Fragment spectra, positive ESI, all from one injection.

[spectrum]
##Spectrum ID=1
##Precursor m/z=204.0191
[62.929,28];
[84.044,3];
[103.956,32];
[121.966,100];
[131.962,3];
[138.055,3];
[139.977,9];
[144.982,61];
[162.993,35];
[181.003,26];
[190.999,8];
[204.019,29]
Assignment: Reads as metal adduct ion. Retention 5.6 min.

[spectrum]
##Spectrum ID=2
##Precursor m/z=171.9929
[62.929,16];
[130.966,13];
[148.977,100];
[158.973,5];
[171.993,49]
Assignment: Reads as inorganic or metal-containing ion. Retention 5.6 min.

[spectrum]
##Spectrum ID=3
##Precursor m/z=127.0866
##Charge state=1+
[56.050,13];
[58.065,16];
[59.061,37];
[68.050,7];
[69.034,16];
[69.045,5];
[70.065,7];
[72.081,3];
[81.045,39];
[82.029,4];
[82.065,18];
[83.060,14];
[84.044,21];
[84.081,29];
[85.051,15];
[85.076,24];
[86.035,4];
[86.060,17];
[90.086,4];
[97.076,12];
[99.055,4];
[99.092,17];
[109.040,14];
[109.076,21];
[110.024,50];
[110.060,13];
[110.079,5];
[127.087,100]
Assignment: The ion is C6H11N2O+. Retention 5.6 min.
Peaks: 56.050: C3H6N+ (C3H5NO lost); 58.065: C3H8N+ (C3H3NO lost); 59.061: C2H7N2+ (C4H4O lost); 68.050: C4H6N+ (C2H5NO lost); 69.034: C4H5O+ (C2H6N2 lost); 69.045: C3H5N2+ (C3H6O lost); 70.065: C4H8N+ (C2H3NO lost); 72.081: C4H10N+ (C2HNO lost); 81.045: C4H5N2+ (C2H6O lost); 82.029: C4H4NO+ (C2H7N lost); 82.065: C5H8N+ (CH3NO lost); 83.060: C4H7N2+ (C2H4O lost); 84.044: C4H6NO+ (C2H5N lost); 84.081: C5H10N+ (HNCO lost); 85.076: C4H9N2+ (C2H2O lost); 86.060: C4H8NO+ (C2H3N lost); 97.076: C5H9N2+ (CH2O lost); 99.055: C4H7N2O+ (C2H4 lost); 99.092: C5H11N2+ (CO lost); 109.076: C6H9N2+ (H2O lost); 110.060: C6H8NO+ (NH3 lost); 127.087: C6H11N2O+ precursor

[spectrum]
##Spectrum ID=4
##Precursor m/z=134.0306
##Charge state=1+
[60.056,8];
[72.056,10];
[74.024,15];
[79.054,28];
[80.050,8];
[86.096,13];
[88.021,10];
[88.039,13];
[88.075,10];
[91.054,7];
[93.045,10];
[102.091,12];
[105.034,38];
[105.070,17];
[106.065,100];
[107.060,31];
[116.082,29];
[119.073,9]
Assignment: By mass alone: 88.039 C3H6NO2+, 74.024 C2H4NO2+. Retention 5.6 min.

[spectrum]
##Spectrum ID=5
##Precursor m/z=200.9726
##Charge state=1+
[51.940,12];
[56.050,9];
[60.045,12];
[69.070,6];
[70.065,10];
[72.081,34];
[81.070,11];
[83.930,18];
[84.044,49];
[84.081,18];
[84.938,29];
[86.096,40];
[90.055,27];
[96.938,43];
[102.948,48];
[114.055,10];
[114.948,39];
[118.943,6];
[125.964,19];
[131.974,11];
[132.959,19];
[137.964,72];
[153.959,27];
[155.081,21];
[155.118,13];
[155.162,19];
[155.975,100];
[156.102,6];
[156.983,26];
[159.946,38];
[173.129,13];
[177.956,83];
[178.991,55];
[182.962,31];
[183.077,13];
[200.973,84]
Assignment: Reads as inorganic or metal-containing ion. This scan alone may not settle the call. Retention 5.7 min.

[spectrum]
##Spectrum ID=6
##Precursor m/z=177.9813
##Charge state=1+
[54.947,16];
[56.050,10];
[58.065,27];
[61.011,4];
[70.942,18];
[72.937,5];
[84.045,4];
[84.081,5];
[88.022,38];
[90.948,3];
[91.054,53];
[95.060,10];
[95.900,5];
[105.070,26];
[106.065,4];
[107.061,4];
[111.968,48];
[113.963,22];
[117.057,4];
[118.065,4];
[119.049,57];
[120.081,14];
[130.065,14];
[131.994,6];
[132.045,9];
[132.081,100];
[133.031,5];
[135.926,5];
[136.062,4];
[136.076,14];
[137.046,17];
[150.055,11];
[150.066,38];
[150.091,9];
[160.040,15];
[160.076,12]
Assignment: Not annotated. Retention 5.8 min.

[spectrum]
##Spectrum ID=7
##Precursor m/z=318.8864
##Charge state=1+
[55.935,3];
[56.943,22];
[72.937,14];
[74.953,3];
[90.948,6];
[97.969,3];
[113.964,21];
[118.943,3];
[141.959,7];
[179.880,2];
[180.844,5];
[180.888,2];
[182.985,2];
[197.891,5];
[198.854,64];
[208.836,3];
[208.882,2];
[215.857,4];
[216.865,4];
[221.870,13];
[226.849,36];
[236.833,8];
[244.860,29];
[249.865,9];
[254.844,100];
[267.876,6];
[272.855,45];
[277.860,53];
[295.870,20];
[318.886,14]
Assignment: Reads as inorganic or metal-containing ion. Retention 5.8 min.

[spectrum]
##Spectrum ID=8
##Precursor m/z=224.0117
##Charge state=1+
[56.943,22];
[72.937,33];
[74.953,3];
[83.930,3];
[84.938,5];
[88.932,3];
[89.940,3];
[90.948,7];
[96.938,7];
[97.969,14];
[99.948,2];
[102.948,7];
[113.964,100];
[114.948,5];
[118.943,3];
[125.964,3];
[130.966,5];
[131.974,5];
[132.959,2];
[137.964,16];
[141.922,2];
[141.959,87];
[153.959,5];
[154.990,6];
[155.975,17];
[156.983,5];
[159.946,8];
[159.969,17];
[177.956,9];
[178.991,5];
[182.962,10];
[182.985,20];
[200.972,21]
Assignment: Reads as inorganic or metal-containing ion. Retention 5.9 min.

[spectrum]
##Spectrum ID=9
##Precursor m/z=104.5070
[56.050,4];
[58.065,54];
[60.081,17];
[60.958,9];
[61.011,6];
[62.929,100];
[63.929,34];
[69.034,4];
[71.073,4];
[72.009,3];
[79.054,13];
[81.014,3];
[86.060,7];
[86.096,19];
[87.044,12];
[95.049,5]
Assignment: Not annotated. Retention 5.9 min.

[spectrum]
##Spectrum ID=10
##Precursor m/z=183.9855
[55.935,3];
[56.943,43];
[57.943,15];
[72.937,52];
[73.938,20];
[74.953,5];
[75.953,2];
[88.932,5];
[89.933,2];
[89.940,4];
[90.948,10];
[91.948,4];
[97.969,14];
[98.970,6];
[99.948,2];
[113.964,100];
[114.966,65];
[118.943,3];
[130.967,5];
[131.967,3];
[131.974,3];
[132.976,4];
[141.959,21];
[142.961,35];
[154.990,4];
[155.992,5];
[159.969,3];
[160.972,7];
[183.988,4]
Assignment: Reads as inorganic or metal-containing ion. Retention 6.0 min.

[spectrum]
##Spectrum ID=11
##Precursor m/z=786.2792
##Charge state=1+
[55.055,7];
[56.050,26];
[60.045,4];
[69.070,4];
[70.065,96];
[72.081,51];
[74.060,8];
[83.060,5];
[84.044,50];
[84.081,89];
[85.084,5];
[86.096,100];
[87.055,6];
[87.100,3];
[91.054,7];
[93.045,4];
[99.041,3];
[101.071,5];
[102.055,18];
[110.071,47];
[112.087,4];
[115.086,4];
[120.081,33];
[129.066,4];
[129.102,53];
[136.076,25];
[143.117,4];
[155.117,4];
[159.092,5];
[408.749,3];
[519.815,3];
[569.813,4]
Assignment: By mass alone: 159.092 C10H11N2+, 136.076 C8H10NO+, 129.102 C6H13N2O+, 120.081 C8H10N+, 110.071 C5H8N3+, 102.055 C4H8NO2+, 91.054 C7H7+, 87.055 C3H7N2O+, 86.096 C5H12N+, 84.081 C5H10N+, 84.044 C4H6NO+, 83.060 C4H7N2+, 74.060 C3H8NO+, 72.081 C4H10N+, 70.065 C4H8N+, 56.050 C3H6N+, 55.055 C4H7+. Retention 6.0 min.

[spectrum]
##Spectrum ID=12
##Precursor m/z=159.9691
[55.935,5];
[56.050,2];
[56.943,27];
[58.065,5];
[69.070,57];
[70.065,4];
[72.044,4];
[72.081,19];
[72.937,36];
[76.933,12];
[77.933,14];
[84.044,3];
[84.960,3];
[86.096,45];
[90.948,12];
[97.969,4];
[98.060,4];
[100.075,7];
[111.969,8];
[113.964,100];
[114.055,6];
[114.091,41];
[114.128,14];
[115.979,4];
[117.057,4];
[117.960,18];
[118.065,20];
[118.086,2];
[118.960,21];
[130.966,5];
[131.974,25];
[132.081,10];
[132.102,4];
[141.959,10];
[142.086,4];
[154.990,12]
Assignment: Probably not a sample metabolite as such: iron adduct ion, FeC3H6NO3+. Retention 6.0 min.

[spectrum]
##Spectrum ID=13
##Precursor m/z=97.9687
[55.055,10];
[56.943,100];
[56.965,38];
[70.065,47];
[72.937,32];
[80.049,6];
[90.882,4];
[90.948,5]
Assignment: Reads as inorganic or metal-containing ion. Retention 6.0 min.

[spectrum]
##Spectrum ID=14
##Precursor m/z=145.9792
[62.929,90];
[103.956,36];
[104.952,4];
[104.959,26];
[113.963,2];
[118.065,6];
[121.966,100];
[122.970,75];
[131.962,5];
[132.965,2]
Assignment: Reads as inorganic or metal-containing ion. Retention 6.0 min.

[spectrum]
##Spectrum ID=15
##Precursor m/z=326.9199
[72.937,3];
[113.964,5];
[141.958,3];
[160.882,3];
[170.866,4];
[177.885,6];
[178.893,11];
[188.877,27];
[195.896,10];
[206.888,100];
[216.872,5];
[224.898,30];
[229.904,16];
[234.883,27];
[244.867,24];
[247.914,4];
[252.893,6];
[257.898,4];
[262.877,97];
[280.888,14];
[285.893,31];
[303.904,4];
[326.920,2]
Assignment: Reads as inorganic or metal-containing ion. Retention 6.0 min.

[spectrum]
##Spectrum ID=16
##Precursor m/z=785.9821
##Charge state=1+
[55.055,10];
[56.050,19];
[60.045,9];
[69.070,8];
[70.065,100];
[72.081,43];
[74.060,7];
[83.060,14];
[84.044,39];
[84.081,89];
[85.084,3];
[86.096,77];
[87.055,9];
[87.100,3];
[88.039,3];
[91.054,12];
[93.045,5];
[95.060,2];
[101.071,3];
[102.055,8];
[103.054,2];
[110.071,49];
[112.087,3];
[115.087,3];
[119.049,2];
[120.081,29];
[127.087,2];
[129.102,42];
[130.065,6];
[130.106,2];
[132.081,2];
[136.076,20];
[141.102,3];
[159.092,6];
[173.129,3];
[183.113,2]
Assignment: By mass alone: 159.092 C10H11N2+, 136.076 C8H10NO+, 130.065 C9H8N+, 129.102 C6H13N2O+, 120.081 C8H10N+, 110.071 C5H8N3+, 102.055 C4H8NO2+, 93.045 C5H5N2+, 91.054 C7H7+, 87.055 C3H7N2O+, 86.096 C5H12N+, 84.081 C5H10N+, 84.044 C4H6NO+, 83.060 C4H7N2+, 74.060 C3H8NO+, 72.081 C4H10N+, 70.065 C4H8N+, 69.070 C5H9+, 60.045 C2H6NO+, 56.050 C3H6N+, 55.055 C4H7+. Retention 6.1 min.

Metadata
Instrument: Q Exactive
Method: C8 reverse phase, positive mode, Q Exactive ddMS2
Run type: pooled QC
Project: Mice GIMap Small-Intestine Positive
MassIVE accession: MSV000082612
